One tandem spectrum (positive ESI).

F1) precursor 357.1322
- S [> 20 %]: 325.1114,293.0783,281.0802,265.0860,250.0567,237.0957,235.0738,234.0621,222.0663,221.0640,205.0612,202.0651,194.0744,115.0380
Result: C20H21O6+; most likely C20H20O6 as [M+H]+. No structure assigned. Much of the strong signal is not assigned to this ion. tR 1362 s.

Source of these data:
Source given for the study: vinegar
Acquired on: Agilent 5977B,  TripleTOF5600
Sample metadata: material: commercial vinegar
Study: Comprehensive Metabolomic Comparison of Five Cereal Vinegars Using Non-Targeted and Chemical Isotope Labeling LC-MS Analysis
